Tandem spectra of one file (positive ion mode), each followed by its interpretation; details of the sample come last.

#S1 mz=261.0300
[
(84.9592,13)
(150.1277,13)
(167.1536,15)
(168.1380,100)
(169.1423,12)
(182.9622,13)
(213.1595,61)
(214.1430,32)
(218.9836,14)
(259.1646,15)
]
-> Reads as inorganic or metal-containing ion. A better scan would help confirm this. Eluted at 15 s.

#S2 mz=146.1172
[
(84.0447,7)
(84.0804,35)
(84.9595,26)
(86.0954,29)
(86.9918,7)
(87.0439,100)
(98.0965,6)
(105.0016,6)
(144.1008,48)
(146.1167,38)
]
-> Tentatively Acetylcholine, CC(=O)OCC[N+](C)(C)C (C7H16NO2, [M]+). A better scan would help confirm this. Eluted at 15 s.
Annotated peaks: 146.1167 C7H16NO2+ precursor; 98.0965 C6H12N+ (CH4O2 lost); 87.0439 C4H7O2+ (C3H9N lost); 86.0954 C5H12N+ (C2H4O2 lost); 84.0804 C5H10N+ (C2H6O2 lost); 84.0447 C4H6NO+ (C3H10O lost)
Structure candidates for C7H16NO2 [M]+, most likely first: Acetylcholine, CC(=O)OCC[N+](C)(C)C: 0.53; Deoxycarnitine, C[N+](C)(C)CCCC(=O)O: 0.09; other: 0.38

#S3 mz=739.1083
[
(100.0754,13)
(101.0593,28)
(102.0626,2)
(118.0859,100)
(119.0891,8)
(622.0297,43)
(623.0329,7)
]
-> Low-mass fragments fit 118.0859 C5H12NO2+, 101.0593 C5H9O2+, 100.0754 C5H10NO+. Eluted at 20 s.

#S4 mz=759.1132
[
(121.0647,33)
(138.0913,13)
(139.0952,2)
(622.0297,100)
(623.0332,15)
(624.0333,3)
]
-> Low-mass fragments fit 138.0913 C8H12NO+, 121.0647 C8H9O+. Eluted at 34 s.

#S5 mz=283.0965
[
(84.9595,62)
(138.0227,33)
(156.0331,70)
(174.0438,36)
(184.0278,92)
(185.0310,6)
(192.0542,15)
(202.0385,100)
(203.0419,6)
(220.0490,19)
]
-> Likely calcium adduct ion: CaC11H19N2O4+. Eluted at 81 s.

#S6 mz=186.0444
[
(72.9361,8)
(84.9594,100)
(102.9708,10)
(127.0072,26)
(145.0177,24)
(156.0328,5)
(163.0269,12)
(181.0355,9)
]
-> Likely calcium adduct ion: CaC6H12NO3+. Eluted at 145 s.

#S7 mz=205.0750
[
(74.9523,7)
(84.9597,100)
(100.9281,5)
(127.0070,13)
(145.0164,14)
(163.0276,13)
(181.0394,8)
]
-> Likely calcium adduct ion: CaC7H17O4+. Eluted at 153 s.

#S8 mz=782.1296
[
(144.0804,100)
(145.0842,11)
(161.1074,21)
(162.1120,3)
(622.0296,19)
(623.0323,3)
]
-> Low-mass fragments fit 161.1074 C10H13N2+, 144.0804 C10H10N+. Eluted at 177 s.

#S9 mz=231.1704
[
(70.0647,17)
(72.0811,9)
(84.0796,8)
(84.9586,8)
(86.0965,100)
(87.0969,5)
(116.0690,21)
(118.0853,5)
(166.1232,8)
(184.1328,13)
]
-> [M+H]+ of C11H22N2O3; a weak lead is H-Ile-Val-OH, CCC(C)C(N)C(=O)NC(C(=O)O)C(C)C or something close to it. Likely class: Carboxylic acids and derivatives. Eluted at 178 s.
Annotated peaks: 184.1328 C10H18NO2+ (CH5NO lost); 166.1232 C10H16NO+ (CH7NO2 lost); 118.0853 C5H12NO2+; 86.0965 C5H12N+; 84.0796 C5H10N+; 72.0811 C4H10N+; 70.0647 C4H8N+
Structure candidates for C11H22N2O3 [M+H]+, most likely first: H-Ile-Val-OH, CCC(C)C(N)C(=O)NC(C(=O)O)C(C)C: 0.11; Leucylvaline, CC(C)CC(N)C(=O)NC(C(=O)O)C(C)C: 0.09; other: 0.80

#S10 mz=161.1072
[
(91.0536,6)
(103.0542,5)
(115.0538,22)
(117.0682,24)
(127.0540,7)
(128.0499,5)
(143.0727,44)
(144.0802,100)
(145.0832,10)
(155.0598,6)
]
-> Likely Tryptamine, NCCc1c[nH]c2ccccc12 (C10H12N2, [M+H]+). Likely class: Indoles and derivatives. Eluted at 178 s.
Annotated peaks: 144.0802 C10H10N+ (NH3 lost); 143.0727 C10H9N+•; 115.0538 C9H7+ (CH6N2 lost); 103.0542 C8H7+ (C2H6N2 lost); 91.0536 C7H7+ (C3H6N2 lost)
Structure candidates for C10H12N2 [M+H]+, most likely first: Tryptamine, NCCc1c[nH]c2ccccc12: 0.83; other: 0.17

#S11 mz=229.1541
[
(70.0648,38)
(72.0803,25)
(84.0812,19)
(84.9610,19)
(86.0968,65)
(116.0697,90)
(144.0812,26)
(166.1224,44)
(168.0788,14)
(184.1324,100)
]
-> C11H21N2O3+; most likely C11H20N2O3 as [M+H]+. No structure assigned. Eluted at 181 s.
Annotated peaks: 184.1324 C10H18NO2+ (CH3NO lost); 168.0788 C9H12O3+•; 166.1224 C10H16NO+ (CH5NO2 lost); 144.0812 C10H10N+ (CH11NO3 lost); 116.0697 C5H10NO2+; 86.0968 C5H12N+; 84.0812 C5H10N+; 72.0803 C4H10N+; 70.0648 C4H8N+

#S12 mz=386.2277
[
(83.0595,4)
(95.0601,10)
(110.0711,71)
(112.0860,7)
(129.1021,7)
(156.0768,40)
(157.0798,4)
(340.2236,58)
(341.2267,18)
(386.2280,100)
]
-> Low-mass fragments fit 156.0768 C6H10N3O2+, 129.1021 C6H13N2O+, 110.0711 C5H8N3+, 95.0601 C5H7N2+. Tentative formulas, best first: C18H32N3O6+ (55% of fragment height). Eluted at 189 s.

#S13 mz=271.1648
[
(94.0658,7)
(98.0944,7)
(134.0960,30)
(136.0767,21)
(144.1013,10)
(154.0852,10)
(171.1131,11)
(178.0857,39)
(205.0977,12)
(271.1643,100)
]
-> Tentative composition C13H23N2O4+. Eluted at 192 s.
Annotated peaks: 271.1643 C13H23N2O4+ precursor; 205.0977 C11H13N2O2+ (C2H10O2 lost); 178.0857 C10H12NO2+ (C3H11NO2 lost); 171.1131 C8H15N2O2+; 154.0852 C8H12NO2+; 144.1013 C7H14NO2+; 134.0960 C9H12N+; 94.0658 C6H8N+

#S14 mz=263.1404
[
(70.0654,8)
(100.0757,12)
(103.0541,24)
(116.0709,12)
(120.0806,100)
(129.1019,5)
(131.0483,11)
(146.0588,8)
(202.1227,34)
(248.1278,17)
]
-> Low-mass fragments fit 129.1019 C6H13N2O+, 120.0806 C8H10N+, 116.0709 C5H10NO2+, 103.0541 C8H7+, 100.0757 C5H10NO+, 70.0654 C4H8N+. Eluted at 193 s.

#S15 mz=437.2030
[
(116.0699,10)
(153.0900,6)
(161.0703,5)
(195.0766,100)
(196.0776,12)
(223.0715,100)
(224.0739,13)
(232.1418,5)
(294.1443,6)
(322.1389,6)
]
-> Tentative composition C20H29N4O7+. Eluted at 196 s.
Annotated peaks: 322.1389 C15H20N3O5+; 294.1443 C14H20N3O4+; 223.0715 C10H11N2O4+; 195.0766 C9H11N2O3+; 161.0703 C9H9N2O+; 153.0900 C9H13O2+; 116.0699 C5H10NO2+

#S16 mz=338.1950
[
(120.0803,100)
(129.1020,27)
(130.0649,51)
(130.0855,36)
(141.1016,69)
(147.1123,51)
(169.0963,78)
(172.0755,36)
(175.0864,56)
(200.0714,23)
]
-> Low-mass fragments fit 147.1123 C6H15N2O2+, 130.0649 C9H8N+, 129.1020 C6H13N2O+, 120.0803 C8H10N+. Eluted at 197 s.

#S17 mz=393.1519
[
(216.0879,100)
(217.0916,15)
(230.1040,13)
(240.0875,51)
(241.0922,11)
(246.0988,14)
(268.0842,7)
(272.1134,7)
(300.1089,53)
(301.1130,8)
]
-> Tentatively COC(=O)NC(C(=O)OC)C(O)Cc1c(C)nc2n(C)c3nc[nH]c3c(=O)n12 (C16H20N6O6, [M+H]+). Eluted at 204 s.
Annotated peaks: 300.1089 C14H14N5O3+ (C2H7NO3 lost); 246.0988 C11H12N5O2+; 240.0875 C12H10N5O+; 230.1040 C11H12N5O+; 216.0879 C10H10N5O+
Structure candidates for C16H20N6O6 [M+H]+, most likely first: COC(=O)NC(C(=O)OC)C(O)Cc1c(C)nc2n(C)c3nc[nH]c3c(=O)n12: 0.65; COC(=O)NC(CC(O)c1c(C)nc2n(C)c3nc[nH]c3c(=O)n12)C(=O)OC (in silico): 0.03; other: 0.32

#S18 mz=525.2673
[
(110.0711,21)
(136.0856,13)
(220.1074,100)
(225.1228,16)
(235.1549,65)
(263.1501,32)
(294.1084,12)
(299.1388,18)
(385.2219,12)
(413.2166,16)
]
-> Low-mass fragments fit 110.0711 C5H8N3+. Eluted at 204 s.

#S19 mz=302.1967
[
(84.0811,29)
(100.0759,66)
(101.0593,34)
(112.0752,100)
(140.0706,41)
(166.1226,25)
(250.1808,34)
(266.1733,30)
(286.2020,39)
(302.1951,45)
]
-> Tentative composition C15H28NO5+. A better scan would help confirm this. Eluted at 210 s.
Annotated peaks: 302.1951 C15H28NO5+ precursor; 166.1226 C10H16NO+; 140.0706 C7H10NO2+; 112.0752 C6H10NO+; 101.0593 C5H9O2+; 100.0759 C5H10NO+; 84.0811 C5H10N+

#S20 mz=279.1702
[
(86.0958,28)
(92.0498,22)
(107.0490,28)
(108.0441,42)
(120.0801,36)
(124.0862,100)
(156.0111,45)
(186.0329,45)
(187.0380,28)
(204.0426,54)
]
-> Tentative composition C15H23N2O3+. Much of the strong signal is not assigned to this ion. Eluted at 211 s.

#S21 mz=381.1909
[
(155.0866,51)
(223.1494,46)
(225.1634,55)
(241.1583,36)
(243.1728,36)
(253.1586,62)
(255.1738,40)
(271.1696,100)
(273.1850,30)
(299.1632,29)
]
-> Tentative formulas, best first: C20H29O7+ (67% of fragment height). If right, neutral C20H28O7, [M+H]+. If C20H29O7+: fragments: 299.1632 C19H23O3+, 273.1850 C18H25O2+, 271.1696 C18H23O2+, 255.1738 C18H23O+, 253.1586 C18H21O+, 241.1583 C17H21O+, 225.1634 C17H21+. Eluted at 213 s.

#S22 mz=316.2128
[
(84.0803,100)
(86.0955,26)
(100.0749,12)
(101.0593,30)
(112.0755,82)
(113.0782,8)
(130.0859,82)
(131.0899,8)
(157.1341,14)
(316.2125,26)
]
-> Tentative composition C16H30NO5+. Eluted at 217 s.
Annotated peaks: 316.2125 C16H30NO5+ precursor; 130.0859 C6H12NO2+; 112.0755 C6H10NO+; 101.0593 C5H9O2+; 100.0749 C5H10NO+; 86.0955 C5H12N+; 84.0803 C5H10N+

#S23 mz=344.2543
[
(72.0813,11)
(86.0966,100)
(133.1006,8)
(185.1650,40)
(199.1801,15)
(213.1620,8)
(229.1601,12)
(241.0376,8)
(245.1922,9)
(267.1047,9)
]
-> [M+H]+ of C17H33N3O4; a weak lead is Leu-Val-Ile, CCC(C)C(NC(=O)C(NC(=O)C(N)CC(C)C)C(C)C)C(=O)O or something close to it. Eluted at 217 s.
Annotated peaks: 199.1801 C11H23N2O+; 185.1650 C10H21N2O+; 133.1006 C10H13+; 86.0966 C5H12N+; 72.0813 C4H10N+

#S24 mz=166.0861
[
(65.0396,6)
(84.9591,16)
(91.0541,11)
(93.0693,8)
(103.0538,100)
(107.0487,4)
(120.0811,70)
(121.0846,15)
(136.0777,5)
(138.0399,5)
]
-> Likely Phenylalanine, NC(Cc1ccccc1)C(=O)O or a close isomer (C9H11NO2, [M+H]+). Eluted at 220 s.
Annotated peaks: 120.0811 C8H10N+ (CH2O2 lost); 107.0487 C7H7O+ (C2H5NO lost); 103.0538 C8H7+ (CH5NO2 lost); 93.0693 C7H9+ (C2H3NO2 lost); 91.0541 C7H7+ (C2H5NO2 lost)
Structure candidates for C9H11NO2 [M+H]+, most likely first: Phenylalanine, NC(Cc1ccccc1)C(=O)O: 0.45; other: 0.55

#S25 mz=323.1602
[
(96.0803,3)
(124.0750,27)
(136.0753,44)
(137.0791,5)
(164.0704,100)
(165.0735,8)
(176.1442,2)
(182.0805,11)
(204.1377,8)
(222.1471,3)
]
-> Tentative composition C16H23N2O5+. Eluted at 221 s.
Annotated peaks: 204.1377 C13H18NO+; 182.0805 C9H12NO3+; 164.0704 C9H10NO2+; 136.0753 C8H10NO+; 124.0750 C7H10NO+

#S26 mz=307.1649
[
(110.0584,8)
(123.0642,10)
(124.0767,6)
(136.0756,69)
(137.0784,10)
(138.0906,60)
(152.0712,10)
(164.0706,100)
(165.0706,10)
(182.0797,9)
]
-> Ion formula C16H23N2O4+; adduct and structure open. A better scan would help confirm this. Eluted at 228 s.
Annotated peaks: 165.0706 C13H9+; 164.0706 C9H10NO2+; 152.0712 C8H10NO2+; 138.0906 C8H12NO+; 136.0756 C8H10NO+; 123.0642 C4H11O4+

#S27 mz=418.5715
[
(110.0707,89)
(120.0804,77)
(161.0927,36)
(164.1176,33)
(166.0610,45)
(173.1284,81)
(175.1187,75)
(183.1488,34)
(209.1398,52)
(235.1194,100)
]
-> Low-mass fragments fit 173.1284 C8H17N2O2+, 164.1176 C9H14N3+, 120.0804 C8H10N+, 110.0707 C5H8N3+. Eluted at 233 s.

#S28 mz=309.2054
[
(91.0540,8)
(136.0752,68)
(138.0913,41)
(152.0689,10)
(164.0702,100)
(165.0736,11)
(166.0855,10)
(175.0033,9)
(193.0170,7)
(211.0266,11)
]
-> Low-mass fragments fit 91.0540 C7H7+. Eluted at 233 s.

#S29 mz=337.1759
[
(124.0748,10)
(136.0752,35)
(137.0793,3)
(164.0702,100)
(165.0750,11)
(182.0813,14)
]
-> Tentative composition C17H25N2O5+. Eluted at 237 s.
Annotated peaks: 182.0813 C9H12NO3+; 164.0702 C9H10NO2+; 136.0752 C8H10NO+; 124.0748 C7H10NO+

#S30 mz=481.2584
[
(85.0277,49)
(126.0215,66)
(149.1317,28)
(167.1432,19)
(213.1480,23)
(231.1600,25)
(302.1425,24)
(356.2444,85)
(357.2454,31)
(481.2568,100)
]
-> C21H41N2O8S+; most likely C21H40N2O8S as [M+H]+. No structure assigned. Likely class: Fatty Acyls. Eluted at 241 s.
Annotated peaks: 481.2568 C21H41N2O8S+ precursor; 302.1425 C14H24NO4S+; 213.1480 C12H21O3+; 167.1432 C11H19O+; 149.1317 C11H17+; 126.0215 C2H8NO3S+; 85.0277 C4H5O2+
Structure candidates for C21H40N2O8S [M+H]+, most likely first: C[N+](C)(C)CC(CC(=O)[O-])OC(=O)CCCCCCCCCCC(=O)NCCS(=O)(=O)O (in silico): 0.22; other: 0.78

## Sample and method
Source: Acinonyx jubatus
Instrument: maXis
Study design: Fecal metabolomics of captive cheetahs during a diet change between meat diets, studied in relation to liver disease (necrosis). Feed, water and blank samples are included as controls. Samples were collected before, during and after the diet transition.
Method: C18 positive ESI maXis
Treatment: diet change to new meat diet
Material: feces
Health: healthy
Time: Pre-transition
Dataset: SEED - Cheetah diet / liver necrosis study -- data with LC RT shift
